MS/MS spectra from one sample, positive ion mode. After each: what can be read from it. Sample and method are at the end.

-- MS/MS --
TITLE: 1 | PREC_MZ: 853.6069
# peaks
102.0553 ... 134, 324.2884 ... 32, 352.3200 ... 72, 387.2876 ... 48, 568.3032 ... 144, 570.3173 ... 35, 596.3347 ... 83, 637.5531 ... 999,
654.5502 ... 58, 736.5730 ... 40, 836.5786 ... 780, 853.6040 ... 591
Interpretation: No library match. Formula: undetermined. Neutral losses: NH3 to 836.5786. Low-mass fragments fit 102.0553 C4H8NO2+. RT = 6.5 min

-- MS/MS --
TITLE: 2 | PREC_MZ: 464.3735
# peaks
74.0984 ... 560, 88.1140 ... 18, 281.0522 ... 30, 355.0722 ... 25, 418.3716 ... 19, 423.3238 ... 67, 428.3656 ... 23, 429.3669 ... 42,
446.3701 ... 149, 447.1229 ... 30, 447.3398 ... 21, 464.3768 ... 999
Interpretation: Ion formula probably C28H50NO4+. This scan alone may not settle the call. RT = 4.1 min

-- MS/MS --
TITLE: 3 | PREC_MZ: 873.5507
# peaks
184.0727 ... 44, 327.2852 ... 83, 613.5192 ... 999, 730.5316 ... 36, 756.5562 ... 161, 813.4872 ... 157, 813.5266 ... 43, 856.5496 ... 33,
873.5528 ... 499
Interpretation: Ion C46H82O13P+, likely [M+H]+ of C46H81O13P; structure open. Likely class: Glycerophospholipids. Confidence 0.90. RT = 5.7 min

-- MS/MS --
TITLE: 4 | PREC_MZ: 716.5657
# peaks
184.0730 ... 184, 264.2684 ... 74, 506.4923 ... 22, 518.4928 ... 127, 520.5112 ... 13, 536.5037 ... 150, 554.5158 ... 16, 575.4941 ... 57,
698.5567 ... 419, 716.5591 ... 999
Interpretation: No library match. Formula: undetermined. Neutral losses: H2O to 698.5567, C6H12O6 to 536.5037. RT = 5.9 min

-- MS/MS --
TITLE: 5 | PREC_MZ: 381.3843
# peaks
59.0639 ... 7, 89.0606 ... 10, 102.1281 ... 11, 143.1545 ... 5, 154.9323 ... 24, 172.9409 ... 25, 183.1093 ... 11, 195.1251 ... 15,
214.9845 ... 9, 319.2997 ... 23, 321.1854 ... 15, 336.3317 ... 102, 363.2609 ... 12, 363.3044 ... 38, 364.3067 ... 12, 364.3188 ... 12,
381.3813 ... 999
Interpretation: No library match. Formula: undetermined. Low-mass fragments fit 102.1281 C6H16N+, 89.0606 C4H9O2+. RT = 3.8 min

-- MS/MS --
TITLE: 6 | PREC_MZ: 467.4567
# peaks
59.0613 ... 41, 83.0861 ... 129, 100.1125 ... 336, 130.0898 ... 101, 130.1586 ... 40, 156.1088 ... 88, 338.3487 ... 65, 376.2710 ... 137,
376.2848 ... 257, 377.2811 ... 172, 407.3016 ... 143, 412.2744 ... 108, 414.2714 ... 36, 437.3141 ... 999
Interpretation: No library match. Formula: undetermined. Low-mass fragments fit 100.1125 C6H14N+, 83.0861 C6H11+. RT = 4.4 min

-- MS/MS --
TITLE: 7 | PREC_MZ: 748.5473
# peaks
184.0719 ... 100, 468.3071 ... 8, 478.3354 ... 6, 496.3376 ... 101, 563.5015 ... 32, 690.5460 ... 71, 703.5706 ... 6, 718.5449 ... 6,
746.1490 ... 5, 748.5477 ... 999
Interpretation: A weak lead: PC 32:1;O, C40H78NO9P, [M+H]+. Confidence 0.56. RT = 5.7 min

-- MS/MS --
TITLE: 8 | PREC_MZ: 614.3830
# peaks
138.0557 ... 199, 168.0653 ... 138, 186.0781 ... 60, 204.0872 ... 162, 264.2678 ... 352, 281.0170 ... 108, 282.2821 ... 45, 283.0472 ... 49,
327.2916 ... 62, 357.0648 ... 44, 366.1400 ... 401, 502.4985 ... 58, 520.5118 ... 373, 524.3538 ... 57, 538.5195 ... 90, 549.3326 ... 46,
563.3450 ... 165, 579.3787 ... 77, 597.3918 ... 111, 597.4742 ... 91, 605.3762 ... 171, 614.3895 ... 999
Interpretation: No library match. Formula: undetermined. Low-mass fragments fit 138.0557 C7H8NO2+. RT = 5.5 min

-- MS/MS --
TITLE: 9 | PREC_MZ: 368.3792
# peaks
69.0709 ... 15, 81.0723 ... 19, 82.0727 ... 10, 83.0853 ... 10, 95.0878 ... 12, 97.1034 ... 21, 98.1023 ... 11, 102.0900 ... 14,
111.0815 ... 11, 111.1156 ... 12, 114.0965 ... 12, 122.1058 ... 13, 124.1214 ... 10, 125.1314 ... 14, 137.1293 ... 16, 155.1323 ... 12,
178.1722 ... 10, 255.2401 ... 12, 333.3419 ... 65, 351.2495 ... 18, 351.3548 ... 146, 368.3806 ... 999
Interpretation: Ion formula probably C24H48NO+. The selected precursor is its M+2 isotope peak. RT = 5.3 min

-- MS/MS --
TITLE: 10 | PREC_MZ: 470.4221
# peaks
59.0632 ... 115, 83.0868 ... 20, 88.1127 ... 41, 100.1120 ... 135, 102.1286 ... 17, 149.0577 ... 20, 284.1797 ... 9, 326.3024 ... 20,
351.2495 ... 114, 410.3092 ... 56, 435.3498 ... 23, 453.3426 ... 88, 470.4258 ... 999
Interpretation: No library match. Formula: undetermined. Low-mass fragments fit 102.1286 C6H16N+, 100.1120 C6H14N+, 88.1127 C5H14N+. RT = 4.2 min

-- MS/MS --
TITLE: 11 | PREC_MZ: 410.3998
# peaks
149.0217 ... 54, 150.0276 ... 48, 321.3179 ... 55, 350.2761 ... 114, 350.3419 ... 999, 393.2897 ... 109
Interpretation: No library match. Tentative formulas, best first: C26H52NO2+ (33% of fragment height). RT = 4.4 min

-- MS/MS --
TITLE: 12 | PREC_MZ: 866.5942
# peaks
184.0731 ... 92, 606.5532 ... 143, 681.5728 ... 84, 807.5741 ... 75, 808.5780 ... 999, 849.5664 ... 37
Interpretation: The ion is C48H85NO10P+. RT = 6.0 min

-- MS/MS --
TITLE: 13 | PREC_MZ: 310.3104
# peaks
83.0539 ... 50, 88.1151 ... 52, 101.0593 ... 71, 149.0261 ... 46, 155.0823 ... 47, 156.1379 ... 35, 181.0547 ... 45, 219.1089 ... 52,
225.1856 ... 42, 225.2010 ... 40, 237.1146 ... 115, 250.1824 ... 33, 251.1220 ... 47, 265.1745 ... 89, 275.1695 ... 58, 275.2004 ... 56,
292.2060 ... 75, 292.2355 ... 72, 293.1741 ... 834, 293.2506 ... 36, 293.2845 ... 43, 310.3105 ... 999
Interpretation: Ion formula probably C20H40NO+. The call may need more than this one scan. RT = 4.0 min

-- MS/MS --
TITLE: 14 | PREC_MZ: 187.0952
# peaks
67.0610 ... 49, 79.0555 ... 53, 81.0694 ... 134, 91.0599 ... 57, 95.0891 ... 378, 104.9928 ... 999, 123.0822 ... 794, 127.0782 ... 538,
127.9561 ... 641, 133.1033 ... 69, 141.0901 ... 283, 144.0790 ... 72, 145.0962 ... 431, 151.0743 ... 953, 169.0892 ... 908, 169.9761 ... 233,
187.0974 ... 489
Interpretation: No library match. Formula: undetermined. Neutral losses: 2 H2O to 151.0743, CH2O2 to 141.0901. Low-mass fragments fit 81.0694 C6H9+. RT = 5.0 min

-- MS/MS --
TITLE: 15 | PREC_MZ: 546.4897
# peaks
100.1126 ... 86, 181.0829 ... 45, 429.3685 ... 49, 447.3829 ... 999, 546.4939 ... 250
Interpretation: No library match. Tentative formulas, best first: C35H64NO3+ (49% of fragment height). Low-mass fragments fit 100.1126 C6H14N+. RT = 4.8 min

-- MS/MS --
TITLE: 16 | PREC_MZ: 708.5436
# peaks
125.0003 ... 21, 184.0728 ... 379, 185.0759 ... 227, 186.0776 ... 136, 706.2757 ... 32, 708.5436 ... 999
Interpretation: Likely the lipid PC 30:0 (C38H76NO8P, [M+H]+). The selected precursor is its M+2 isotope peak. Confidence 0.83. RT = 5.8 min

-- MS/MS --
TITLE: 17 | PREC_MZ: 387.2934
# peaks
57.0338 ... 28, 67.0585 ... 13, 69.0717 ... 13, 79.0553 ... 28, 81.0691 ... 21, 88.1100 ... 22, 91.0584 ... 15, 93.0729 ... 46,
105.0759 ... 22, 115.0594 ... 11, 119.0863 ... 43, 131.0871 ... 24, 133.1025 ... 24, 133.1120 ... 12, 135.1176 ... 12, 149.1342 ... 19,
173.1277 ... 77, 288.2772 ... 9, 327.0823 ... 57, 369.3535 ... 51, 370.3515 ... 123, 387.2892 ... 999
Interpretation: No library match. Formula: undetermined. Low-mass fragments fit 119.0863 C9H11+, 81.0691 C6H9+, 57.0338 C3H5O+. RT = 5.9 min

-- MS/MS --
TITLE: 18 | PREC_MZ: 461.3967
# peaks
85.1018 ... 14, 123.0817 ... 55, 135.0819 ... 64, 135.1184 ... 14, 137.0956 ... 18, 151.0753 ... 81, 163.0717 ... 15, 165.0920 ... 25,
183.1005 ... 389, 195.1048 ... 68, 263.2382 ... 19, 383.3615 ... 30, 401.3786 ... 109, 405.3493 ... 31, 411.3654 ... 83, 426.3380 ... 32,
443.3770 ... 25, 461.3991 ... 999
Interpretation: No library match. Tentative formulas, best first: C30H53O3+ (51% of fragment height). Low-mass fragments fit 165.0920 C10H13O2+. RT = 6.1 min

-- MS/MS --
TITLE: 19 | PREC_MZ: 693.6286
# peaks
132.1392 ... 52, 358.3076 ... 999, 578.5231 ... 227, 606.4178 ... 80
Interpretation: Ion formula probably C44H82N2NaO2+. This ion alone may not settle the call. Confidence 0.84. RT = 3.8 min

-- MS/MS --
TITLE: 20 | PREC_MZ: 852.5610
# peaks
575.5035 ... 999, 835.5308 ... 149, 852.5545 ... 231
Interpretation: Ion C43H83NO13P+, likely [M+NH4]+ of C43H79O13P; structure open. Likely class: Glycerophospholipids. Confidence 0.81. RT = 5.4 min

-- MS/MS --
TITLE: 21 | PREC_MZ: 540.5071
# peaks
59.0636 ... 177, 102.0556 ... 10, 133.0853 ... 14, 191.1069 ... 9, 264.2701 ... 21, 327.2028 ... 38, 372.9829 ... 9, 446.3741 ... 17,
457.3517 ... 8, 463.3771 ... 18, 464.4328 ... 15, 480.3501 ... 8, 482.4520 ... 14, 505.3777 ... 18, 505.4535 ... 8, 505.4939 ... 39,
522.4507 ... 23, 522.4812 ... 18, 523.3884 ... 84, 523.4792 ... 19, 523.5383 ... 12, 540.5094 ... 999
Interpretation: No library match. Formula: undetermined. Neutral losses: NH3 to 523.4792. Low-mass fragments fit 102.0556 C4H8NO2+. RT = 5.5 min

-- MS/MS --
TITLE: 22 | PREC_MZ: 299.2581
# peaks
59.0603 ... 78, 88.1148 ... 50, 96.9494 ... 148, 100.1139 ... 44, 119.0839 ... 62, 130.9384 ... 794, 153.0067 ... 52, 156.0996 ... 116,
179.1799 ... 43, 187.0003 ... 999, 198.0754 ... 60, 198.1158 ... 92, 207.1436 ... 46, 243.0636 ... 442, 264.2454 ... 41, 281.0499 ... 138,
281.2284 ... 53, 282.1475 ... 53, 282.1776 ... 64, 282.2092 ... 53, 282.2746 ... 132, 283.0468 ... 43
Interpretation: Ion formula probably C18H35O3+. The call may need more than this one scan. Much of the strong signal is not assigned to this ion. RT = 4.3 min

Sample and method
Species: Homo sapiens
Genotype: ACADM knockdown (shACADM6)
Material: cultured cells
Strain: GSC 8-11
Title: Metabolomics Workbench ST000819 - GNPS - Looking for changes in lipid levels with knock out of ACADM (shACADM) (part II)
